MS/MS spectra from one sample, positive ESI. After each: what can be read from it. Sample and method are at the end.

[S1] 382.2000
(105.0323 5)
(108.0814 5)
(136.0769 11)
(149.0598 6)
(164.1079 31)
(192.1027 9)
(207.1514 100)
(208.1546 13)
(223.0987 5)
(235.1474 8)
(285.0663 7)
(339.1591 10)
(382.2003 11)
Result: Tentative composition C18H28N3O6+. (p = 0.69). Elutes at 1.5 min.
Peak assignments: 108.0814 C7H10N+; 136.0769 C8H10NO+; 149.0598 C9H9O2+; 164.1079 C10H14NO+; 192.1027 C11H14NO2+; 207.1514 C12H19N2O+; 223.0987 C12H15O4+; 339.1591 C16H23N2O6+; 382.2003 precursor

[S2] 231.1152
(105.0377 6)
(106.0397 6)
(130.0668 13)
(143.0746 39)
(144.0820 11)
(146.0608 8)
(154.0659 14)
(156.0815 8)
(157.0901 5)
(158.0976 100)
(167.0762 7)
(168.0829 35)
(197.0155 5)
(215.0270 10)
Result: Tentatively Tetrahydroharman-3-carboxylic acid, CC1NC(C(=O)O)Cc2c1[nH]c1ccccc21 (C13H14N2O2, [M+H]+). This scan alone may not settle the call. (p = 0.55). Elutes at 2.0 min.
Peak assignments: 130.0668 C9H8N+; 144.0820 C10H10N+; 146.0608 C9H8NO+; 154.0659 C11H8N+; 156.0815 C11H10N+; 158.0976 C11H12N+; 168.0829 C12H10N+
Candidates for C13H14N2O2 [M+H]+, with the chance of each: Tetrahydroharman-3-carboxylic acid, CC1NC(C(=O)O)Cc2c1[nH]c1ccccc21, p=0.55; CC1c2c([nH]c3ccccc23)CNC1C(=O)O, p=0.03; something else, p=0.42

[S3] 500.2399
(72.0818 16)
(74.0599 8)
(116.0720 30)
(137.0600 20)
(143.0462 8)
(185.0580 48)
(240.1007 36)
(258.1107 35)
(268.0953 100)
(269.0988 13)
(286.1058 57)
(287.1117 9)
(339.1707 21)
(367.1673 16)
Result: Small ions: 116.0720 C5H10NO2+, 74.0599 C3H8NO+, 72.0818 C4H10N+. Elutes at 2.2 min.

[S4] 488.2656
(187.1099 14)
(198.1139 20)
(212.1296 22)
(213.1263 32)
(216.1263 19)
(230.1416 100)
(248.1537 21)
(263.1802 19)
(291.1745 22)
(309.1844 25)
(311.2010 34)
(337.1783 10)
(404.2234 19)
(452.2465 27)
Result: Ion C22H38N3O9+, likely [M+H]+ of C22H37N3O9; structure open. (p = 0.82). Elutes at 2.4 min.
Peak assignments: 198.1139 C10H16NO3+; 212.1296 C11H18NO3+; 263.1802 C20H23+; 291.1745 C21H23O+; 311.2010 C21H27O2+; 337.1783 C17H25N2O5+; 404.2234 C21H30N3O5+
Candidates for C22H37N3O9 [M+H]+, with the chance of each: CC(C)CC(NCC(=O)C(O)C(O)C(O)CO)C(=O)N1CCCC1C(=O)N1CCCC1C(=O)O (in silico), p=0.11; CCC(C)C(NCC(=O)C(O)C(O)C(O)CO)C(=O)N1CCCC1C(=O)N1CCCC1C(=O)O (in silico), p=0.05; something else, p=0.84

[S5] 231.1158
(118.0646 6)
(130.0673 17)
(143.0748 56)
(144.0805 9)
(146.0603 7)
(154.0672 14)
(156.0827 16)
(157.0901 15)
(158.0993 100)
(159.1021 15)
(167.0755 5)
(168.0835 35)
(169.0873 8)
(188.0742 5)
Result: Composition C13H15N2O2+; not identified further. Some main peaks are unassigned, so the spectrum may be mixed. Elutes at 2.5 min.

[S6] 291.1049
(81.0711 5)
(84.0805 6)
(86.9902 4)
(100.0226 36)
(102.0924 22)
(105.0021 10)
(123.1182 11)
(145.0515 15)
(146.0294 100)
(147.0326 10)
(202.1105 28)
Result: Ion C11H19N2O5S+, likely [M+H]+ of C11H18N2O5S; structure open. Some main peaks are unassigned, so the spectrum may be mixed. Elutes at 2.7 min.

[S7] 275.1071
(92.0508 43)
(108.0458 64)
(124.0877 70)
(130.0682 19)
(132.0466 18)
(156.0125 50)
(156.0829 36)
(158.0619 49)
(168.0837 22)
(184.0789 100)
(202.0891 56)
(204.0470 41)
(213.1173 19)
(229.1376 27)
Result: Candidate ion formulas, none certain: C11H19N2O4S+ (score 0.25, explains 95%). Elutes at 2.7 min.

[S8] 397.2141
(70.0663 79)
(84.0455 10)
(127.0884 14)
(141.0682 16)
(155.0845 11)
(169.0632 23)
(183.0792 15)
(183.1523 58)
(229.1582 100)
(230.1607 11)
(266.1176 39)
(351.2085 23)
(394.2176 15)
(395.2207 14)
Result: Losses from the precursor: CH2O2 to 351.2085. Small ions: 127.0884 C6H11N2O+, 84.0455 C4H6NO+, 70.0663 C4H8N+. Commonly read as 70.0663 (proline immonium), though other structures fit. Elutes at 2.9 min.

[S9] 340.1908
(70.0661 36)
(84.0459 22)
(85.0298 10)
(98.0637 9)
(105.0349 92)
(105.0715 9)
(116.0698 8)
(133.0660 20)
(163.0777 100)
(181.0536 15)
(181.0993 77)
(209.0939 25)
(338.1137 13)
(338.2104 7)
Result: Ion C16H26N3O5+, likely [M+H]+ of C16H25N3O5; structure open. (p = 0.83). Elutes at 2.9 min.
Peak assignments: 70.0661 C4H8N+; 84.0459 C4H6NO+; 85.0298 C4H5O2+; 105.0349 C7H5O+; 105.0715 C8H9+; 116.0698 C5H10NO2+; 133.0660 C9H9O+; 181.0993 C9H13N2O2+; 209.0939 C10H13N2O3+
Candidates for C16H25N3O5 [M+H]+, with the chance of each: CC(C)CC(NC(=O)C1CCCN1C(=O)C1CCC(=O)N1)C(=O)O (in silico), p=0.06; CCC(C)C(NC(=O)C1CCCN1C(=O)C1CCC(=O)N1)C(=O)O (in silico), p=0.05; something else, p=0.89

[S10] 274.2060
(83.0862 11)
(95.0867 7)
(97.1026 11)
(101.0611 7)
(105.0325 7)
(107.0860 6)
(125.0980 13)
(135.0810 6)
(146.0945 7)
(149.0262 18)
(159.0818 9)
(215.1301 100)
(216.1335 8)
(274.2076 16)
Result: Small ions: 125.0980 C8H13O+, 97.1026 C7H13+, 95.0867 C7H11+, 83.0862 C6H11+. Elutes at 3.0 min.

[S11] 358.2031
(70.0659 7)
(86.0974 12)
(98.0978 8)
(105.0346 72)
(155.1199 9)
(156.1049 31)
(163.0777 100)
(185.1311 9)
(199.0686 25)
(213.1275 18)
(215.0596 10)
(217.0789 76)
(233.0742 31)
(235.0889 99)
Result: Tentative composition C21H28NO4+. Some main peaks are unassigned, so the spectrum may be mixed. Elutes at 3.1 min.

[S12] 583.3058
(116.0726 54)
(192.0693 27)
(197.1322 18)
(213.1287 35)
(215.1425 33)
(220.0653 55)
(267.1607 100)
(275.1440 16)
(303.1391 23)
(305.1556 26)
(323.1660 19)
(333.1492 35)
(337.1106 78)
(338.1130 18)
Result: Tentative composition C26H43N6O9+. Another ion of the same compound would help confirm this. (p = 0.74). Elutes at 3.2 min.
Peak assignments: 116.0726 C5H10NO2+; 197.1322 C15H17+; 215.1425 C15H19O+; 323.1660 C10H23N6O6+; 337.1106 C9H17N6O8+

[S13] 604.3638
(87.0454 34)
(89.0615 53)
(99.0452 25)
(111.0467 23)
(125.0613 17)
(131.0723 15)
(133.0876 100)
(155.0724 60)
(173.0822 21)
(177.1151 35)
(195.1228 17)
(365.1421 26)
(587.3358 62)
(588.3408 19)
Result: Losses from the precursor: NH3 to 587.3358. Small ions: 89.0615 C4H9O2+, 87.0454 C4H7O2+. Commonly read as 89.0615 (polyethylene glycol unit), though other structures fit. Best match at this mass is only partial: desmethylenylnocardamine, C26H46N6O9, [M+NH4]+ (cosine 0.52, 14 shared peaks). Elutes at 3.3 min.

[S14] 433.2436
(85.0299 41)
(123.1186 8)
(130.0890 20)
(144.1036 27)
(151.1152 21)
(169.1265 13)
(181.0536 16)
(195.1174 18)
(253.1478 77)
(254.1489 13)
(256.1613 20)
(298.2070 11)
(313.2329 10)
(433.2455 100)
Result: Small ions: 123.1186 C9H15+, 85.0299 C4H5O2+. Elutes at 3.3 min.

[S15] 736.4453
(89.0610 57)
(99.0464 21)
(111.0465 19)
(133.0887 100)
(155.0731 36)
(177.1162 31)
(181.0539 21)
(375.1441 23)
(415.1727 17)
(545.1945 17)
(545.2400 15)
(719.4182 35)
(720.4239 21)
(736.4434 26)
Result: Losses from the precursor: NH3 to 719.4182. Small ions: 89.0610 C4H9O2+. Commonly read as 89.0610 (polyethylene glycol unit), though other structures fit. Elutes at 3.5 min.

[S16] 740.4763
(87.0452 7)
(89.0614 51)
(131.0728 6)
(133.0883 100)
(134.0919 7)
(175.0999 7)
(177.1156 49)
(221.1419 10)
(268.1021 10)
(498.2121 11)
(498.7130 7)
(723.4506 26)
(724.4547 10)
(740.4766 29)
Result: Losses from the precursor: NH3 to 723.4506. Small ions: 89.0614 C4H9O2+, 87.0452 C4H7O2+. Commonly read as 89.0614 (polyethylene glycol unit), though other structures fit. Candidate ion formulas, none certain: C43H66NO9+ (score 0.23, explains 92%). Elutes at 3.6 min.

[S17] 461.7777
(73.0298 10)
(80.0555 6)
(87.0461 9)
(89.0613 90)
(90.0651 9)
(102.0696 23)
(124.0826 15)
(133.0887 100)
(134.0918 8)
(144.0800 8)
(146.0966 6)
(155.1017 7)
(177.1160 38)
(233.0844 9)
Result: Small ions: 89.0613 C4H9O2+, 87.0461 C4H7O2+, 73.0298 C3H5O2+. Commonly read as 89.0613 (polyethylene glycol unit), though other structures fit. Elutes at 3.8 min.

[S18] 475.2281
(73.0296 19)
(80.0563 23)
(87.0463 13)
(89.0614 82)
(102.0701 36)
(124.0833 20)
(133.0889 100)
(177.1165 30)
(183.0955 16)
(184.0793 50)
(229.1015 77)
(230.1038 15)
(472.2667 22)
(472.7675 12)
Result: Small ions: 89.0614 C4H9O2+, 73.0296 C3H5O2+. Commonly read as 89.0614 (polyethylene glycol unit), though other structures fit. Elutes at 3.8 min.

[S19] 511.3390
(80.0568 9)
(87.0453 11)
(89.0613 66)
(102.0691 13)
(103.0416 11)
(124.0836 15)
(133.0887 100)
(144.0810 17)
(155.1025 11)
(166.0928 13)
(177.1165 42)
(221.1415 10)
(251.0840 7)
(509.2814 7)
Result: Small ions: 89.0613 C4H9O2+, 87.0453 C4H7O2+. Commonly read as 89.0613 (polyethylene glycol unit), though other structures fit. Elutes at 3.9 min.

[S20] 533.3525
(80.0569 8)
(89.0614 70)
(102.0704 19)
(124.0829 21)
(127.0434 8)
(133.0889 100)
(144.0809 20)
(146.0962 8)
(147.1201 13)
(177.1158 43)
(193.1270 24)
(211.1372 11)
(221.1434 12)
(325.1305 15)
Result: Small ions: 89.0614 C4H9O2+. Commonly read as 89.0614 (polyethylene glycol unit), though other structures fit. Elutes at 4.0 min.

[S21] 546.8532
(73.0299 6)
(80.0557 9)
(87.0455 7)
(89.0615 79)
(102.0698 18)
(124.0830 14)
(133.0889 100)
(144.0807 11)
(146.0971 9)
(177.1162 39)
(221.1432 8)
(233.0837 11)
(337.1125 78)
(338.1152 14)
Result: Small ions: 89.0615 C4H9O2+, 87.0455 C4H7O2+, 73.0299 C3H5O2+. Commonly read as 89.0615 (polyethylene glycol unit), though other structures fit. Elutes at 4.0 min.

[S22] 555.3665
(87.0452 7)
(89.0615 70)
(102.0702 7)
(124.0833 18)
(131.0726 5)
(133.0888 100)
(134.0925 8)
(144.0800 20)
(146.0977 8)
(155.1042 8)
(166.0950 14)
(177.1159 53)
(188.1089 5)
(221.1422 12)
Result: Small ions: 89.0615 C4H9O2+, 87.0452 C4H7O2+. Commonly read as 89.0615 (polyethylene glycol unit), though other structures fit. Elutes at 4.0 min.

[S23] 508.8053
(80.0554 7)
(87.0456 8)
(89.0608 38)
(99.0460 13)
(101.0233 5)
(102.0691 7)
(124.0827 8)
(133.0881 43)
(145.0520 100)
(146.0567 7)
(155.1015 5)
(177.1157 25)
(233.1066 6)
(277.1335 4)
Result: Small ions: 99.0460 C5H7O2+, 89.0608 C4H9O2+, 87.0456 C4H7O2+. Commonly read as 89.0608 (polyethylene glycol unit), though other structures fit. Elutes at 4.1 min.

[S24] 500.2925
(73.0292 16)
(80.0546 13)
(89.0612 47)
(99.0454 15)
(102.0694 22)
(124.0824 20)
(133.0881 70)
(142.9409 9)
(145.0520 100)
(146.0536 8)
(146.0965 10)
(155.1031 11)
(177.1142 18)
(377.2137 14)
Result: Small ions: 89.0612 C4H9O2+, 73.0292 C3H5O2+. Commonly read as 89.0612 (polyethylene glycol unit), though other structures fit. Elutes at 4.1 min.

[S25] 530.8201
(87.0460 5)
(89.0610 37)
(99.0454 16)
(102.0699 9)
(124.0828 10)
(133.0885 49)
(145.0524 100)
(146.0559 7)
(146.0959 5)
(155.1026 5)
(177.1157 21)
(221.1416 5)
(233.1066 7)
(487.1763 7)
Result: Small ions: 89.0610 C4H9O2+, 87.0460 C4H7O2+. Commonly read as 89.0610 (polyethylene glycol unit), though other structures fit. Elutes at 4.1 min.

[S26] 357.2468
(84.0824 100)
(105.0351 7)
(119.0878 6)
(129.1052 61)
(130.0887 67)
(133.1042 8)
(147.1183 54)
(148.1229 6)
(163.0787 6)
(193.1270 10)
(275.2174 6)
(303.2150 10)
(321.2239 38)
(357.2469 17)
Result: Losses from the precursor: 2 H2O to 321.2239, 3 H2O to 303.2150. Small ions: 84.0824 C5H10N+. Commonly read as 84.0824 (lysine or pipecolate immonium), though other structures fit. Elutes at 4.1 min.

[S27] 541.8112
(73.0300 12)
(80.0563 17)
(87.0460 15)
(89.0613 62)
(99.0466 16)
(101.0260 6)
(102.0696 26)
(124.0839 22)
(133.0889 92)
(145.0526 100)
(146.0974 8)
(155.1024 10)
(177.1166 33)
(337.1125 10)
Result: Small ions: 89.0613 C4H9O2+, 87.0460 C4H7O2+, 73.0300 C3H5O2+. Commonly read as 89.0613 (polyethylene glycol unit), though other structures fit. Elutes at 4.1 min.

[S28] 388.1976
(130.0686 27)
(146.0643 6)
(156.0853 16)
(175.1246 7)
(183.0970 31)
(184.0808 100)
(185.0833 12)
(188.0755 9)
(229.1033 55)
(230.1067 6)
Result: No annotation. Elutes at 4.1 min.

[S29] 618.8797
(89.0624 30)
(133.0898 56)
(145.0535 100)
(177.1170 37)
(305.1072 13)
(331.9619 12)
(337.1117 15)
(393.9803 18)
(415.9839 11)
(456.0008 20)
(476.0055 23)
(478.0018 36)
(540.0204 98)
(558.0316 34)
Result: Unassigned. Elutes at 4.2 min.

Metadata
Source: Homo sapiens
Acquired on: maXis
Preparation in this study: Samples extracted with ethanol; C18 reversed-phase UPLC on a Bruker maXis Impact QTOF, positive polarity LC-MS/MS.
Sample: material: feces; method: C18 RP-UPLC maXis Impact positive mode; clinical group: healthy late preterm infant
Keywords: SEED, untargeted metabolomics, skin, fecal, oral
